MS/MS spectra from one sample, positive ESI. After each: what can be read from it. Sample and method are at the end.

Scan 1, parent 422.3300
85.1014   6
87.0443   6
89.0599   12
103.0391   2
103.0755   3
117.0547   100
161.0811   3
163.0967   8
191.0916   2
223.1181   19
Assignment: Low-mass fragments fit 163.0967 C7H15O4+, 117.0547 C5H9O3+, 89.0599 C4H9O2+, 87.0443 C4H7O2+, 85.1014 C6H13+. Tentative formulas, best first: C22H48NO4S+ (score 0.20, explains 79%). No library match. Eluted at 11.3 min.

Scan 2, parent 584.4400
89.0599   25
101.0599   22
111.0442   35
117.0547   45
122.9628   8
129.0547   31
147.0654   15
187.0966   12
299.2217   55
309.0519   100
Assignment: Low-mass fragments fit 147.0654 C6H11O4+, 129.0547 C6H9O3+, 117.0547 C5H9O3+, 111.0442 C6H7O2+, 101.0599 C5H9O2+, 89.0599 C4H9O2+. Commonly read as 89.0599 (polyethylene glycol unit), though other structures fit. No formula scored well. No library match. Eluted at 11.1 min.

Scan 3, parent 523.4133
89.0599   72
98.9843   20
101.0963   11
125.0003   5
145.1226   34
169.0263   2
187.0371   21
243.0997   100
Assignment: Tentative formulas, best first: C28H60O6P+ (score 0.77, explains 98%); C33H56NaO3+ (score 0.18, explains 98%). Top candidate: [M+H]+ of C28H59O6P. Assuming C28H60O6P+: fragment formulas: 243.0997 C8H20O6P+, 187.0371 C4H12O6P+, 145.1226 C8H17O2+, 125.0003 C2H6O4P+, 101.0963 C6H13O+, 98.9843 H4O4P+. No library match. Eluted at 12.9 min.

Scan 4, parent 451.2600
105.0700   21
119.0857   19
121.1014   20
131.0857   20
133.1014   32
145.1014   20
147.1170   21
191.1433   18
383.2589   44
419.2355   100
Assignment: Low-mass fragments fit 147.1170 C11H15+, 145.1014 C11H13+, 133.1014 C10H13+, 131.0857 C10H11+, 121.1014 C9H13+, 119.0857 C9H11+, 105.0700 C8H9+. No formula scored well. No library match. Eluted at 10.2 min.

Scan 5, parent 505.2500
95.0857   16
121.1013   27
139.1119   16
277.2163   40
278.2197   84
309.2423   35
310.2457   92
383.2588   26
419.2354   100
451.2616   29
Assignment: Low-mass fragments fit 139.1119 C9H15O+, 121.1013 C9H13+, 95.0857 C7H11+. No formula scored well. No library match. Eluted at 10.4 min.

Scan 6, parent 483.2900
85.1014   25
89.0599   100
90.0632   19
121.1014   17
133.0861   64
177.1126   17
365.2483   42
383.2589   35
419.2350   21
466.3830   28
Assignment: Low-mass fragments fit 133.0861 C6H13O3+, 121.1014 C9H13+, 89.0599 C4H9O2+, 85.1014 C6H13+. Commonly read as 133.0861 (polyethylene glycol unit), 89.0599 (polyethylene glycol unit), though other structures fit. No formula scored well. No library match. Eluted at 10.9 min.

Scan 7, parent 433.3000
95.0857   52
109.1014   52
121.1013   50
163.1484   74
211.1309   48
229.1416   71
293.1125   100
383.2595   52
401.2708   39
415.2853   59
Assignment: Low-mass fragments fit 163.1484 C12H19+, 121.1013 C9H13+, 109.1014 C8H13+, 95.0857 C7H11+. No formula scored well. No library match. Eluted at 10.7 min.

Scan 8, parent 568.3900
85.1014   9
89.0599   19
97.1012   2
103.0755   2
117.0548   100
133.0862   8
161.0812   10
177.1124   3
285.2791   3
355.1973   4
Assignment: Low-mass fragments fit 161.0812 C7H13O4+, 133.0862 C6H13O3+, 117.0548 C5H9O3+, 89.0599 C4H9O2+, 85.1014 C6H13+. Commonly read as 89.0599 (polyethylene glycol unit), though other structures fit. No formula scored well. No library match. Eluted at 11.5 min.

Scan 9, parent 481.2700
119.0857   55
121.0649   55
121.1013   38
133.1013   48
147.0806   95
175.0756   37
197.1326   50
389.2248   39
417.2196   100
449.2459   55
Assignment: Low-mass fragments fit 133.1013 C10H13+, 121.1013 C9H13+, 121.0649 C8H9O+, 119.0857 C9H11+. No formula scored well. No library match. Eluted at 10.6 min.

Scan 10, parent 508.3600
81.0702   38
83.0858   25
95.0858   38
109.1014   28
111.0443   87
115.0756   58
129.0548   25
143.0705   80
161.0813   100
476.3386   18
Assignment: Low-mass fragments fit 161.0813 C7H13O4+, 143.0705 C7H11O3+, 129.0548 C6H9O3+, 115.0756 C6H11O2+, 111.0443 C6H7O2+, 109.1014 C8H13+, 95.0858 C7H11+, 83.0858 C6H11+, 81.0702 C6H9+. Tentative formulas, best first: C24H50N3O8+ (score 0.17, explains 92%). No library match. Eluted at 11.5 min.

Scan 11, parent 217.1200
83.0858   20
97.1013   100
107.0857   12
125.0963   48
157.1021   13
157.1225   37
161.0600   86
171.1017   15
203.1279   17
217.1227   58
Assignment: Low-mass fragments fit 171.1017 C9H15O3+, 125.0963 C8H13O+, 107.0857 C8H11+, 97.1013 C7H13+, 83.0858 C6H11+. No formula scored well. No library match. Eluted at 9.1 min.

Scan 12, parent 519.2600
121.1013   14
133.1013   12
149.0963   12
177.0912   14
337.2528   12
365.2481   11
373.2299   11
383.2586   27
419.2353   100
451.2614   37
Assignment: Best ion formula, uncertain: C28H39O9+. Some main peaks are unassigned, so the spectrum may be mixed. Eluted at 10.8 min.

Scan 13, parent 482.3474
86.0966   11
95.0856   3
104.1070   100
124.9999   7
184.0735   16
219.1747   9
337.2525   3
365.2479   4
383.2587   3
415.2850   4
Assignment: Best ion formula, uncertain: C27H48NO6+. This scan alone may not settle the call. Confidence 0.60. Eluted at 10.3 min.
Peaks:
m/z 86.0966 C5H12N+
m/z 104.1070 C5H14NO+
m/z 184.0735 C9H12O4+•
m/z 219.1747 C15H23O+
m/z 365.2479 C25H33O2+

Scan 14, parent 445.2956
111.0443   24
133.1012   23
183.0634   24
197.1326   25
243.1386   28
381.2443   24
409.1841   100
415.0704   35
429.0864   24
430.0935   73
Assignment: Best ion formula, uncertain: C27H41O5+. Confidence 0.57. Eluted at 10.1 min.
Peaks:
m/z 111.0443 C6H7O2+
m/z 133.1012 C10H13+
m/z 197.1326 C15H17+
m/z 243.1386 C16H19O2+
m/z 381.2443 C25H33O3+ loss of C2H8O2

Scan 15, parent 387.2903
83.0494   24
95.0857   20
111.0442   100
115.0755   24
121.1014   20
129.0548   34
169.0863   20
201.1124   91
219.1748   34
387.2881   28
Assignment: Best ion formula, uncertain: C25H39O3+. Confidence 0.86. Eluted at 10.0 min.
Peaks:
m/z 83.0494 C5H7O+
m/z 95.0857 C7H11+
m/z 111.0442 C6H7O2+
m/z 115.0755 C6H11O2+
m/z 121.1014 C9H13+
m/z 129.0548 C6H9O3+
m/z 169.0863 C9H13O3+
m/z 219.1748 C15H23O+
m/z 387.2881 C25H39O3+ (precursor)

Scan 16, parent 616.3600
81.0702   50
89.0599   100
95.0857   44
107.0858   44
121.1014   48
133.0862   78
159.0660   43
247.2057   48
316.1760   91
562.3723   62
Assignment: Tentative formulas, best first: C33H50N3O8+ (score 0.67, explains 86%). Top candidate: [M+H]+ of C33H49N3O8. Assuming C33H50N3O8+: fragment formulas: 316.1760 C15H26NO6+, 247.2057 C17H27O+, 159.0660 C7H11O4+, 121.1014 C9H13+, 107.0858 C8H11+, 95.0857 C7H11+, 81.0702 C6H9+. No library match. Eluted at 11.0 min.

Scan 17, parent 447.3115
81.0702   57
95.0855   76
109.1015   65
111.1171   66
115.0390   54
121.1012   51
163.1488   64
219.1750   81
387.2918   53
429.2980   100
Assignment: Low-mass fragments fit 163.1488 C12H19+, 121.1012 C9H13+, 115.0390 C5H7O3+, 111.1171 C8H15+, 109.1015 C8H13+, 95.0855 C7H11+, 81.0702 C6H9+. No formula scored well. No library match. Eluted at 11.4 min.

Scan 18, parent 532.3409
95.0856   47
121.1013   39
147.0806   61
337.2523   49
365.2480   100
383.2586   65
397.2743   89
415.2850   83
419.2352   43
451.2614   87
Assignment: Tentative formulas, best first: C27H51NO7P+ (score 0.81, explains 95%). Top candidate: [M+H]+ of C27H50NO7P. Assuming C27H51NO7P+: peaks explained: 451.2614 C25H40O5P+, 419.2352 C24H36O4P+, 415.2850 C26H39O4+, 397.2743 C26H37O3+, 383.2586 C25H35O3+, 365.2480 C25H33O2+, 337.2523 C24H33O+, 147.0806 C10H11O+, 121.1013 C9H13+, 95.0856 C7H11+. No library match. Eluted at 10.8 min.

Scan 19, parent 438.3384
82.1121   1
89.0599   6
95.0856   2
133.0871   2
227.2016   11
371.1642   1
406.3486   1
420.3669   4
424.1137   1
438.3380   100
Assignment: Low-mass fragments fit 95.0856 C7H11+, 89.0599 C4H9O2+. Commonly read as 89.0599 (polyethylene glycol unit), though other structures fit. No formula scored well. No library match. Eluted at 11.9 min.

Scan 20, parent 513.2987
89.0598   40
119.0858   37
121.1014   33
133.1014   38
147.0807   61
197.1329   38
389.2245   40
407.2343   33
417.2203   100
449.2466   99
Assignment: Tentative formulas, best first: C27H46O7P+ (score 0.54, explains 95%); C26H45N2O6S+ (score 0.08, explains 100%). Top candidate: [M+H]+ of C27H45O7P. Assuming C27H46O7P+: main product ions: 449.2466 C25H38O5P+, 417.2203 C24H34O4P+, 407.2343 C23H36O4P+, 197.1329 C15H17+, 147.0807 C10H11O+, 133.1014 C10H13+, 121.1014 C9H13+, 119.0858 C9H11+. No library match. Eluted at 10.7 min.

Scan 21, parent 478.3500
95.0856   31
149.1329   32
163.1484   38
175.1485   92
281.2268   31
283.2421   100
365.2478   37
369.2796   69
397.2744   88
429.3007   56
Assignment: Low-mass fragments fit 163.1484 C12H19+, 149.1329 C11H17+, 95.0856 C7H11+. No formula scored well. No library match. Eluted at 11.8 min.

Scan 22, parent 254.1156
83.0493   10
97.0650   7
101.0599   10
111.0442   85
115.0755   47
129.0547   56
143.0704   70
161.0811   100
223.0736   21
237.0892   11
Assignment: Losses from the precursor: NH3 to 237.0892, CH5N to 223.0736. Tentative formulas, best first: C9H21NO5P+ (score 0.73, explains 96%). Assuming C9H21NO5P+: main product ions: 237.0892 C9H18O5P+, 223.0736 C8H16O5P+, 115.0755 C6H11O2+, 111.0442 C6H7O2+, 101.0599 C5H9O2+, 97.0650 C6H9O+, 83.0493 C5H7O+. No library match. Eluted at 8.7 min.

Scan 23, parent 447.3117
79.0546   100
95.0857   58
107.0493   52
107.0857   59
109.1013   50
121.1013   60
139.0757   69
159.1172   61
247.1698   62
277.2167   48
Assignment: Best ion formula, uncertain: C27H43O5+. Confidence 0.57. Eluted at 10.1 min.
Peaks:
m/z 79.0546 C6H7+
m/z 95.0857 C7H11+
m/z 107.0493 C7H7O+
m/z 107.0857 C8H11+
m/z 109.1013 C8H13+
m/z 121.1013 C9H13+
m/z 139.0757 C8H11O2+
m/z 159.1172 C12H15+
m/z 247.1698 C16H23O2+
m/z 277.2167 C18H29O2+

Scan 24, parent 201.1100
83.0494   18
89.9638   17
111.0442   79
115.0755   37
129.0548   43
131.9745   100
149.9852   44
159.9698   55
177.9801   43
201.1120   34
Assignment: C10H17O4+; most likely C10H16O4 as [M+H]+. No structure assigned. Some main peaks are unassigned, so the spectrum may be mixed. Eluted at 13.5 min.

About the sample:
Source given for the study: environmental samples
MS platform: Q Exactive
Setting: coral reef, Moorea
Extract: solid-phase extraction (PPL)
Material: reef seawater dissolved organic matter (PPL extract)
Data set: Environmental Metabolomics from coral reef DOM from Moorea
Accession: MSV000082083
